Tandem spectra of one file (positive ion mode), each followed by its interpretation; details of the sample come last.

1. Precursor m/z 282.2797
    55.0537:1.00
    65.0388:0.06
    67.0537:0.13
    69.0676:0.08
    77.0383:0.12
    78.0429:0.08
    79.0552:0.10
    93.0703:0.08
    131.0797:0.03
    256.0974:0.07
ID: Best ion formula, uncertain: C18H36NO+. Possibly formed in the source. (p = 0.78). RT = 3.0 min.
Annotated peaks: 55.0537 C4H7+; 65.0388 C5H5+; 67.0537 C5H7+; 77.0383 C6H5+; 79.0552 C6H7+; 93.0703 C7H9+

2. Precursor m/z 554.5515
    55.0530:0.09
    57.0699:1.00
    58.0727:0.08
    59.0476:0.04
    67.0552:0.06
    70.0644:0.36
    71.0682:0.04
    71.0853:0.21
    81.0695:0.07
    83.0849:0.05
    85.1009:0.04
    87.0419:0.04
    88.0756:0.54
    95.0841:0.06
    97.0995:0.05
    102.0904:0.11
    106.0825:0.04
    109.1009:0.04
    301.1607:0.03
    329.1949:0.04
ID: Best ion formula, uncertain: C35H72NO3+. (p = 0.88). RT = 2.9 min.
Annotated peaks: 55.0530 C4H7+; 57.0699 C4H9+; 59.0476 C3H7O+; 67.0552 C5H7+; 71.0853 C5H11+; 81.0695 C6H9+; 83.0849 C6H11+; 85.1009 C6H13+; 95.0841 C7H11+; 97.0995 C7H13+

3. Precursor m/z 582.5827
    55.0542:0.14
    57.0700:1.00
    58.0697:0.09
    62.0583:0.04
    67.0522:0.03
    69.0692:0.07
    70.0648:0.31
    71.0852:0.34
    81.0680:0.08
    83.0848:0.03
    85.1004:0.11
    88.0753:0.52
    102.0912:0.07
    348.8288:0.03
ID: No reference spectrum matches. Formula candidates: C37H76NO3+ (score 0.60, explains 79%). The first would be C37H75NO3 as [M+H]+. Under C37H76NO3+: fragments: 102.0912 C5H12NO+, 88.0753 C4H10NO+, 85.1004 C6H13+, 81.0680 C6H9+, 71.0852 C5H11+, 70.0648 C4H8N+, 69.0692 C5H9+, 62.0583 C2H8NO+, 57.0700 C4H9+, 55.0542 C4H7+. RT = 3.0 min

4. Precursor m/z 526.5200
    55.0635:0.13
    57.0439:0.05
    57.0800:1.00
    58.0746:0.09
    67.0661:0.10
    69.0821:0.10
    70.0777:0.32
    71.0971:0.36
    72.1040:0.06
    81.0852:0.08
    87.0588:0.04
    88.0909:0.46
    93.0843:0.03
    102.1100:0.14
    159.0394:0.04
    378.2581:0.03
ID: Composition C33H68NO3+; not identified further. A better scan would help confirm this. Some main peaks are unassigned, so the spectrum may be mixed. RT = 3.0 min

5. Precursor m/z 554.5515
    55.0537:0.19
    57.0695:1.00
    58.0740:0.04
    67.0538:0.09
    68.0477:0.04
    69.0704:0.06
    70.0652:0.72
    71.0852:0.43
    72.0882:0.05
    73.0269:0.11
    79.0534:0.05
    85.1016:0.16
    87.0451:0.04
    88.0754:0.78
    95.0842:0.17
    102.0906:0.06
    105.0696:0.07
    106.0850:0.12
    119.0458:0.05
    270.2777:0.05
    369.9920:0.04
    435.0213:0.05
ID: Best ion formula, uncertain: C35H72NO3+. (p = 0.88). RT = 3.0 min.
Annotated peaks: 55.0537 C4H7+; 57.0695 C4H9+; 67.0538 C5H7+; 69.0704 C5H9+; 71.0852 C5H11+; 73.0269 C3H5O2+; 79.0534 C6H7+; 85.1016 C6H13+; 87.0451 C4H7O2+; 95.0842 C7H11+; 105.0696 C8H9+; 270.2777 C17H36NO+

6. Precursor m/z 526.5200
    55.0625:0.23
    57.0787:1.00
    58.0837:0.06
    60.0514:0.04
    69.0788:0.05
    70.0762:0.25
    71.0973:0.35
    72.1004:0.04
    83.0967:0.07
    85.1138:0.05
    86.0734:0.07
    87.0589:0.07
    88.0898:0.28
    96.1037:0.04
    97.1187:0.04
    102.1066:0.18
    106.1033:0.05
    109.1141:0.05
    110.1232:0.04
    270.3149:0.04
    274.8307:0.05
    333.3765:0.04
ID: Composition C33H68NO3+; not identified further. A better scan would help confirm this. Some main peaks are unassigned, so the spectrum may be mixed. RT = 3.1 min

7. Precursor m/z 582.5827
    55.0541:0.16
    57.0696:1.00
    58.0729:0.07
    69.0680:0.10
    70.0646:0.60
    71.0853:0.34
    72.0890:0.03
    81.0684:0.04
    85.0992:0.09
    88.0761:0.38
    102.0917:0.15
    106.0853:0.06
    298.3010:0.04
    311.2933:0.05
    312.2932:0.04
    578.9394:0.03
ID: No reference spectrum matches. Formula candidates: C37H76NO3+ (score 0.53, explains 71%). The first would be C37H75NO3 as [M+H]+. Under C37H76NO3+: peaks explained: 311.2933 C20H39O2+, 106.0853 C4H12NO2+, 102.0917 C5H12NO+, 88.0761 C4H10NO+, 81.0684 C6H9+, 71.0853 C5H11+, 70.0646 C4H8N+, 57.0696 C4H9+, 55.0541 C4H7+. RT = 3.0 min

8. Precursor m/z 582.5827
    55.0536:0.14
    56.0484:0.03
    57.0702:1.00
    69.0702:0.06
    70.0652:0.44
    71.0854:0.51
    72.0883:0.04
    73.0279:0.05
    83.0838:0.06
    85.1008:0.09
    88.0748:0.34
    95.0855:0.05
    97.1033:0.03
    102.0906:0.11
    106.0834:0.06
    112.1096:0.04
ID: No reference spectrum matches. Formula candidates: C37H76NO3+ (score 0.48, explains 82%). By mass alone: 95.0855 C7H11+, 88.0748 C4H10NO+, 85.1008 C6H13+, 83.0838 C6H11+, 71.0854 C5H11+, 70.0652 C4H8N+, 69.0702 C5H9+, 57.0702 C4H9+, 55.0536 C4H7+. Often a marker: 70.0652 (proline immonium); isomers are possible. RT = 3.0 min

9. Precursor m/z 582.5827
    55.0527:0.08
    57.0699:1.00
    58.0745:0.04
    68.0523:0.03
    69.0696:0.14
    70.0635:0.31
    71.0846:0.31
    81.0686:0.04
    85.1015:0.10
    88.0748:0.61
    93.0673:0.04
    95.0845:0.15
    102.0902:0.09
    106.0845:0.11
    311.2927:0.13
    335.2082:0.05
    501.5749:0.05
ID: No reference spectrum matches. Formula candidates: C37H76NO3+ (score 0.63, explains 81%). The first would be C37H75NO3 as [M+H]+. Under C37H76NO3+: assigned ions: 311.2927 C20H39O2+, 106.0845 C4H12NO2+, 102.0902 C5H12NO+, 95.0845 C7H11+, 88.0748 C4H10NO+, 85.1015 C6H13+, 81.0686 C6H9+, 71.0846 C5H11+, 70.0635 C4H8N+, 69.0696 C5H9+, 57.0699 C4H9+, 55.0527 C4H7+. RT = 3.0 min

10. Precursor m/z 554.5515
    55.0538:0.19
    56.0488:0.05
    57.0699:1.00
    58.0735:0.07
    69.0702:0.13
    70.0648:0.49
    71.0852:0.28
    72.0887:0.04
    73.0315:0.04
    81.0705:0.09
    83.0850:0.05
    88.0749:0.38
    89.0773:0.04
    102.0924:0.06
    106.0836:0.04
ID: Best ion formula, uncertain: C35H72NO3+. (p = 0.88). RT = 3.0 min.
Annotated peaks: 55.0538 C4H7+; 57.0699 C4H9+; 69.0702 C5H9+; 71.0852 C5H11+; 81.0705 C6H9+; 83.0850 C6H11+

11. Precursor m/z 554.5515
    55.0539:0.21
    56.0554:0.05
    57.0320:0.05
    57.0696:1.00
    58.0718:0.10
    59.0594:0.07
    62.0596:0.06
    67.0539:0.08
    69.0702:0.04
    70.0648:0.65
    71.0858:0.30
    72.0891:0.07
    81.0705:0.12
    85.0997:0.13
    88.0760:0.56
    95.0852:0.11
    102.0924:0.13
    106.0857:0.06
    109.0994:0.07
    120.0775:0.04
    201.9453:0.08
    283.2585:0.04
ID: Best ion formula, uncertain: C35H72NO3+. (p = 0.88). RT = 3.0 min.
Annotated peaks: 55.0539 C4H7+; 57.0320 C3H5O+; 57.0696 C4H9+; 67.0539 C5H7+; 69.0702 C5H9+; 71.0858 C5H11+; 81.0705 C6H9+; 85.0997 C6H13+; 95.0852 C7H11+; 109.0994 C8H13+

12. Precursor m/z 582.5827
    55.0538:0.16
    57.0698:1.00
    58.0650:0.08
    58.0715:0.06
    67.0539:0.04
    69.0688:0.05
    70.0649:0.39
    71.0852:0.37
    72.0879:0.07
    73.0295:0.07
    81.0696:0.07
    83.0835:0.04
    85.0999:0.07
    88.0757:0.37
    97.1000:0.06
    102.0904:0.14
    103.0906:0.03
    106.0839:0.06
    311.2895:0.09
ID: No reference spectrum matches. Formula candidates: C37H76NO3+ (score 0.47, explains 77%). By mass alone: 97.1000 C7H13+, 88.0757 C4H10NO+, 85.0999 C6H13+, 73.0295 C3H5O2+, 71.0852 C5H11+, 70.0649 C4H8N+, 58.0650 C3H8N+, 57.0698 C4H9+, 55.0538 C4H7+. Often a marker: 70.0649 (proline immonium); isomers are possible. RT = 3.0 min

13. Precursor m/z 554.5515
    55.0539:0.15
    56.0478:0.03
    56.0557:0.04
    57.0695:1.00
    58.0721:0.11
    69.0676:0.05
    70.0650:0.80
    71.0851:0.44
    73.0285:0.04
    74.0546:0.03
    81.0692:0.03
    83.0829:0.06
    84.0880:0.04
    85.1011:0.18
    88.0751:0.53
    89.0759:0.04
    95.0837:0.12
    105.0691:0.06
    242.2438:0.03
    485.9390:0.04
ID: Best ion formula, uncertain: C35H72NO3+. (p = 0.88). RT = 3.0 min.
Annotated peaks: 55.0539 C4H7+; 57.0695 C4H9+; 71.0851 C5H11+; 85.1011 C6H13+; 95.0837 C7H11+; 105.0691 C8H9+

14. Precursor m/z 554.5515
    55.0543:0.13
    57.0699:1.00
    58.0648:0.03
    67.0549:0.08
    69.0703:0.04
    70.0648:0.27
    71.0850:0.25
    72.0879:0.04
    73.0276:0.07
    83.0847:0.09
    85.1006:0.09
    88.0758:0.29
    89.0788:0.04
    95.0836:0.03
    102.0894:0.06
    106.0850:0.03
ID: Best ion formula, uncertain: C35H72NO3+. (p = 0.88). RT = 3.0 min.
Annotated peaks: 55.0543 C4H7+; 57.0699 C4H9+; 67.0549 C5H7+; 71.0850 C5H11+; 73.0276 C3H5O2+; 83.0847 C6H11+; 85.1006 C6H13+

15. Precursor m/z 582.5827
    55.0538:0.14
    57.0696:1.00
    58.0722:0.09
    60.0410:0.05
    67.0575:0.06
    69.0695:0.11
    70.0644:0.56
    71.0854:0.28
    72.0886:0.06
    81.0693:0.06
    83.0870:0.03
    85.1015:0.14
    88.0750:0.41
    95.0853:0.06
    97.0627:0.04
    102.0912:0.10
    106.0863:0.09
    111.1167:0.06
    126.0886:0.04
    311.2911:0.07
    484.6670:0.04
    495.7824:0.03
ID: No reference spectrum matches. Formula candidates: C37H76NO3+ (score 0.39, explains 78%). By mass alone: 111.1167 C8H15+, 106.0863 C4H12NO2+, 88.0750 C4H10NO+, 85.1015 C6H13+, 71.0854 C5H11+, 70.0644 C4H8N+, 69.0695 C5H9+, 57.0696 C4H9+, 55.0538 C4H7+. Often a marker: 70.0644 (proline immonium); isomers are possible. RT = 3.0 min

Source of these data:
Organism: Antarctic bacteria
Mass spectrometer: Agilent QTOF
Medium: YES
Study: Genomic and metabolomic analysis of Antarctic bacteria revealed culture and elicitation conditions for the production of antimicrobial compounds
